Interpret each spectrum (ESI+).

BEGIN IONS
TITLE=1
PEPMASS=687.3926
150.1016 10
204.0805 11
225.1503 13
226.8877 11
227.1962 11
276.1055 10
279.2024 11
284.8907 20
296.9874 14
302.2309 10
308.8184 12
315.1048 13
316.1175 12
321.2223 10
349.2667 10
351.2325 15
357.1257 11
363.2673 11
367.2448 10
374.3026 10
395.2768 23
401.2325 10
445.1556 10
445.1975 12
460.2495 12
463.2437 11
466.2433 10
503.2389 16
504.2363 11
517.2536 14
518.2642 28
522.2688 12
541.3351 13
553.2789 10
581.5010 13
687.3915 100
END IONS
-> Ion formula probably C33H60NaO13+. A better scan would help confirm this. Eluted at 7.3 min.

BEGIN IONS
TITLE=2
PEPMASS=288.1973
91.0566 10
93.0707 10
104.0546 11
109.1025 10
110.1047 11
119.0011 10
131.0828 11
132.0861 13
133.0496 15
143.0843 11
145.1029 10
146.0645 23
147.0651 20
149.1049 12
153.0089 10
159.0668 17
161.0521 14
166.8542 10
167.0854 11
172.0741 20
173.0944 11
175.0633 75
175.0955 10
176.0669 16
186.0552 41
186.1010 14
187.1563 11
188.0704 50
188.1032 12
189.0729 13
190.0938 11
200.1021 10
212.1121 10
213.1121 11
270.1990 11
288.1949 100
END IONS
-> Ion formula probably C18H26NO2+. Much of the strong signal is not assigned to this ion. Eluted at 7.4 min.

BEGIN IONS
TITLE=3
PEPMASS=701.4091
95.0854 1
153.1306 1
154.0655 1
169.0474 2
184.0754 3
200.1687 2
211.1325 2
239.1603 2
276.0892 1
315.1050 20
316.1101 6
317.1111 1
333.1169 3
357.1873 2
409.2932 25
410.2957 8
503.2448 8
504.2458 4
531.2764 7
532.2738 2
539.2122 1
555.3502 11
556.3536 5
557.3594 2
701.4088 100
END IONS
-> Tentatively CCCCCCCCCC(CC(=O)O)OC(=O)CC(CCCCCCC)OC1OC(C)C(O)C(O)C1OC1OC(C)C(O)C(O)C1O or a related isomer (C34H62O13, [M+Na]+). Eluted at 7.7 min.
Fragment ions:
- 701.4088: C34H62NaO13+ (precursor)
- 555.3502: C28H52NaO9+
- 239.1603: C12H24NaO3+
- 211.1325: C12H19O3+
- 169.0474: C6H10NaO4+
- 95.0854: C7H11+
Candidates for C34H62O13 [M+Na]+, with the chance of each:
- CCCCCCCCCC(CC(=O)O)OC(=O)CC(CCCCCCC)OC1OC(C)C(O)C(O)C1OC1OC(C)C(O)C(O)C1O, p=38%
- not listed, p=62%

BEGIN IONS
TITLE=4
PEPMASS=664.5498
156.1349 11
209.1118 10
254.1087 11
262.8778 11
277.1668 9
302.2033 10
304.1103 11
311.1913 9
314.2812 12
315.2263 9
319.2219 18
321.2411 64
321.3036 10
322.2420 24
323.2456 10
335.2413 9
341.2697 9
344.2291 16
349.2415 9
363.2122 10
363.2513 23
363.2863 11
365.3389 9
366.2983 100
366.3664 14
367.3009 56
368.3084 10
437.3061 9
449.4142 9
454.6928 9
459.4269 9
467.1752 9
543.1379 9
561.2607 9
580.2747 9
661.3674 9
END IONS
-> Ion formula probably C40H74NO6+. A better scan would help confirm this. Eluted at 7.8 min.
Fragment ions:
- 366.2983: C22H40NO3+
- 365.3389: C24H45O2+
- 363.2863: C23H39O3+
- 363.2513: C22H35O4+
- 341.2697: C20H37O4+
- 335.2413: C17H35O6+
- 321.2411: C20H33O3+

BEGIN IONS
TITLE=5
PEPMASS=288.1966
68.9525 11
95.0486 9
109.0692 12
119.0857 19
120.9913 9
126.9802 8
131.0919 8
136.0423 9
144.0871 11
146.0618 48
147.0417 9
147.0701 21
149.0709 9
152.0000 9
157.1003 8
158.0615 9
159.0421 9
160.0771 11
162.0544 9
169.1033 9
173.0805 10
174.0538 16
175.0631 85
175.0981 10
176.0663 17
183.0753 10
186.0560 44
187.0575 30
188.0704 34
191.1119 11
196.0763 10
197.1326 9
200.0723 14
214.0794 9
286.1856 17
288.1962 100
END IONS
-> The ion is C18H26NO2+. Eluted at 7.9 min.

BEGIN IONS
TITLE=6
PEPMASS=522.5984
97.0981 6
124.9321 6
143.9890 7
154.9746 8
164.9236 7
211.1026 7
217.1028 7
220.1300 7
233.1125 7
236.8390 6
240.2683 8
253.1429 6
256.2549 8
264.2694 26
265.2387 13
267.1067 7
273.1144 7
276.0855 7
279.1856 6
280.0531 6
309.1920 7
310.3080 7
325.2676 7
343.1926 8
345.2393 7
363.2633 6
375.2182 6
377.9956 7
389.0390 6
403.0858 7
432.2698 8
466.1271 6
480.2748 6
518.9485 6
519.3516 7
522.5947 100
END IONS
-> Ion formula probably C36H76N+. Eluted at 8.4 min.

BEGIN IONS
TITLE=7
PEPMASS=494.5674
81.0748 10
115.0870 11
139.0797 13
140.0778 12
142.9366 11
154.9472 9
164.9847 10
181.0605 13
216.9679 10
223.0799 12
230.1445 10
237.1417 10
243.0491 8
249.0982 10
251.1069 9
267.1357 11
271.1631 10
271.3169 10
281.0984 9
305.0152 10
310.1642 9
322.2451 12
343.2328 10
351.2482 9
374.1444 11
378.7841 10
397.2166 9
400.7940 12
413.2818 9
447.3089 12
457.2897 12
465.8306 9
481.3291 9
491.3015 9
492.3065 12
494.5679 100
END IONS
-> Ion formula probably C34H72N+. A better scan would help confirm this. Much of the strong signal is not assigned to this ion. Eluted at 8.5 min.

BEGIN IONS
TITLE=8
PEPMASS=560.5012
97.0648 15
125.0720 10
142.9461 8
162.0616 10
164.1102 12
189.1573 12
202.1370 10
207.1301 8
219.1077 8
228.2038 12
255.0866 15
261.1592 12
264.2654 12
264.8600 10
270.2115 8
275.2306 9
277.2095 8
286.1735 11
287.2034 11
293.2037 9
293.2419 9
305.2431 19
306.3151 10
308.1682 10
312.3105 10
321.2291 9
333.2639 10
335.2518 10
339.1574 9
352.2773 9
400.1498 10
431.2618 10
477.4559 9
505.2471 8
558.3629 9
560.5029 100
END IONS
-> The ion is C34H67NNaO3+. This ion alone may not settle the call. Eluted at 8.8 min.

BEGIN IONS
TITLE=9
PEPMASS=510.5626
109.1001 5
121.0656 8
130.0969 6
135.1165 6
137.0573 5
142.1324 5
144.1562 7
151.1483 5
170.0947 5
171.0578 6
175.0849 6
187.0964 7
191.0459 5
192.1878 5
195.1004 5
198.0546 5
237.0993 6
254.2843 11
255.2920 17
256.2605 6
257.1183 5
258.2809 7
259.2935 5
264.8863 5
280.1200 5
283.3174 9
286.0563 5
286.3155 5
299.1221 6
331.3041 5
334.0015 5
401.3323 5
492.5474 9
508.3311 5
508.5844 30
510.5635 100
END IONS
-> Ion formula probably C34H72NO+. A better scan would help confirm this. Eluted at 9.7 min.

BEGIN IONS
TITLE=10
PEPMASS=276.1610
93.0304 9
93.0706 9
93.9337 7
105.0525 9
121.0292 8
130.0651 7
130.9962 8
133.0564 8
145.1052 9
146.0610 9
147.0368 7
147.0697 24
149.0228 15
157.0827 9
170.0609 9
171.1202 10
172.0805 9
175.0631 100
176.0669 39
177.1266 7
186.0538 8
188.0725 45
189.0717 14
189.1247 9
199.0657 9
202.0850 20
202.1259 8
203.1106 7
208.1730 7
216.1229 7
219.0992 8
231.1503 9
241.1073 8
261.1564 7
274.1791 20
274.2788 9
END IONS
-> Ion formula probably C16H22NO3+. Eluted at 10.3 min.

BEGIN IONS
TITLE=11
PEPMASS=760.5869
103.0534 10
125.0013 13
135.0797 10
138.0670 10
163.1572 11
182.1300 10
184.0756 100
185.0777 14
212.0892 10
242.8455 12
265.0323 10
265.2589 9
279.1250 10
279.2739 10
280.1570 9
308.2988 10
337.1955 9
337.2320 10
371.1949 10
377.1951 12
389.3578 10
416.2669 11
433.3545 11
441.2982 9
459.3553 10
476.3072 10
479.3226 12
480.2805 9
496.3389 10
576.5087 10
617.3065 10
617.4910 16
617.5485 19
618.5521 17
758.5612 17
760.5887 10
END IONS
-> Likely formula C42H82NO8P ([M+H]+, ion C42H83NO8P+). Eluted at 10.3 min.
Fragment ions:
- 760.5887: C42H83NO8P+ (precursor)
- 617.5485: C40H73O4+
- 617.4910: C35H70O6P+
- 496.3389: C24H51NO7P+
- 441.2982: C21H46O7P+
- 371.1949: C19H32O5P+
- 184.0756: C12H10NO+
- 135.0797: C9H11O+
- 103.0534: C8H7+

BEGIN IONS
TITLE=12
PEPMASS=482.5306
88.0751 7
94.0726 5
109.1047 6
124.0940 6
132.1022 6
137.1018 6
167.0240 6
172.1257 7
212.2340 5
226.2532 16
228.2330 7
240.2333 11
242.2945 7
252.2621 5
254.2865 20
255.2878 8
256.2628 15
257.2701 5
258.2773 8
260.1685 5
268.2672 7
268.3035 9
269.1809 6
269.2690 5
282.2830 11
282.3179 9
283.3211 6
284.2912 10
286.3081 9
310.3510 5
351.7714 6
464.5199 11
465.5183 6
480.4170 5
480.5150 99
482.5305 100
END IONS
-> Precursor loses H2O to 464.5199. Candidate ion formulas, none certain: C32H68NO+ (score 0.88, explains 56%). Top candidate: [M+H]+ of C32H67NO. If C32H68NO+: fragment formulas: 464.5199 C32H66N+, 286.3081 C18H40NO+, 258.2773 C16H36NO+, 256.2628 C16H34NO+, 228.2330 C14H30NO+, 226.2532 C15H32N+, 88.0751 C4H10NO+. Eluted at 11.0 min.

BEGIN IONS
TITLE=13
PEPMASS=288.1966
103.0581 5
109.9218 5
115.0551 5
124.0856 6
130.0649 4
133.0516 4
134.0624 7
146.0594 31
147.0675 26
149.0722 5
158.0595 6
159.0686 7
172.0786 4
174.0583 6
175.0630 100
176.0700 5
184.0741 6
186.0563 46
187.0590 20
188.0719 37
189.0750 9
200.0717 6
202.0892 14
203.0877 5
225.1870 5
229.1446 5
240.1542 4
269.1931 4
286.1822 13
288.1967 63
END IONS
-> The ion is C18H26NO2+. A better scan would help confirm this. Eluted at 11.1 min.
Fragment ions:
- 288.1967: C18H26NO2+ (precursor)
- 176.0700: C10H10NO2+
- 175.0630: C10H9NO2+•
- 158.0595: C10H8NO+
- 147.0675: C9H9NO+•
- 146.0594: C9H8NO+
- 130.0649: C9H8N+
- 115.0551: C9H7+

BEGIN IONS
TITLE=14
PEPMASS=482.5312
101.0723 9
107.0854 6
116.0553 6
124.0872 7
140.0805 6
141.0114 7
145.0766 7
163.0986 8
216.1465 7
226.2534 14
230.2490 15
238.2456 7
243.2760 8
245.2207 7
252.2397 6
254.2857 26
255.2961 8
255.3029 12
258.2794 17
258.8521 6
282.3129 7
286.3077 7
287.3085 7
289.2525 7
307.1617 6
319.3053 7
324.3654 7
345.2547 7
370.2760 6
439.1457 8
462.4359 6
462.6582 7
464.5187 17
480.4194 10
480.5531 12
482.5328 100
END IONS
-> Precursor loses H2O to 464.5187. Candidate ion formulas, none certain: C32H68NO+ (score 0.87, explains 51%). Top candidate: [M+H]+ of C32H67NO. If C32H68NO+: assigned ions: 464.5187 C32H66N+, 286.3077 C18H40NO+, 282.3129 C19H40N+, 258.2794 C16H36NO+, 255.3029 C18H39+, 254.2857 C17H36N+, 230.2490 C14H32NO+, 226.2534 C15H32N+. Eluted at 11.6 min.

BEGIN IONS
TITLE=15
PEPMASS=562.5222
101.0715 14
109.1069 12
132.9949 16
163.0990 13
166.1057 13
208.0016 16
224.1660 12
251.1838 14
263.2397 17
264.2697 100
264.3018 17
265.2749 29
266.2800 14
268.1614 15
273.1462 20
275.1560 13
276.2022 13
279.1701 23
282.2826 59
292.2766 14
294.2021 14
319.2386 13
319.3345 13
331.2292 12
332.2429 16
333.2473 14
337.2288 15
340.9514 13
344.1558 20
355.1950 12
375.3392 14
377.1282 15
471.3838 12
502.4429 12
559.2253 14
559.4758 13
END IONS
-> The ion is C36H68NO3+. A better scan would help confirm this. Much of the strong signal is not assigned to this ion. Eluted at 12.1 min.

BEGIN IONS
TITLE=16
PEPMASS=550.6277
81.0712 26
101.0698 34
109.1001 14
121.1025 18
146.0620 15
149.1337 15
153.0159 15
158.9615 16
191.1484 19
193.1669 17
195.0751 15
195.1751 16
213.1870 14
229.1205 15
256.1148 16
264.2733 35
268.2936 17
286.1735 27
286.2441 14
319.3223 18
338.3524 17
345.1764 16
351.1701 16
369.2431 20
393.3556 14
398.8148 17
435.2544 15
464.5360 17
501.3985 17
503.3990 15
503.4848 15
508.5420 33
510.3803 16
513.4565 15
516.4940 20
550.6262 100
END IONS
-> Ion formula probably C38H80N+. Much of the strong signal is not assigned to this ion. Eluted at 12.3 min.

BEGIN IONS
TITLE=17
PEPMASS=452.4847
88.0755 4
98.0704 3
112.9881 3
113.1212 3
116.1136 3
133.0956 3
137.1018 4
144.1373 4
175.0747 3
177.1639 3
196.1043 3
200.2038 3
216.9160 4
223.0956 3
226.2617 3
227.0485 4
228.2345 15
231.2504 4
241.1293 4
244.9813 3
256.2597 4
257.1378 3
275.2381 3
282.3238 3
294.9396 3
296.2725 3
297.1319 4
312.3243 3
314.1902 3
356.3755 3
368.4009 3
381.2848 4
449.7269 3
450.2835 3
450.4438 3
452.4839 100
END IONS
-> Ion formula probably C30H62NO+. A better scan would help confirm this. Eluted at 12.5 min.

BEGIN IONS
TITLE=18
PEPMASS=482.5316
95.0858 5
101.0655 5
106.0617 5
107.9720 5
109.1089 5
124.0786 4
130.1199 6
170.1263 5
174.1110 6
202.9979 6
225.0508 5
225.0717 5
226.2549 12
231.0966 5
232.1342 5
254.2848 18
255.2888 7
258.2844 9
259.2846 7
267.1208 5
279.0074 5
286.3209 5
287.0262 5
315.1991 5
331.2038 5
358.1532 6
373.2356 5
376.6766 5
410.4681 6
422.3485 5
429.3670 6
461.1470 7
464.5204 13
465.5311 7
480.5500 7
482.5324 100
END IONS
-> The ion is C32H68NO+. A better scan would help confirm this. Eluted at 12.7 min.

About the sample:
Source: Pseudomonas aeruginosa
MS platform: maXis
Sample: strain: PAO1; treatment: no bicarbonate (control)
Data set: Bicarbonate and Pseudomonas 3D
Keywords: 3D Microbial culture
Accession: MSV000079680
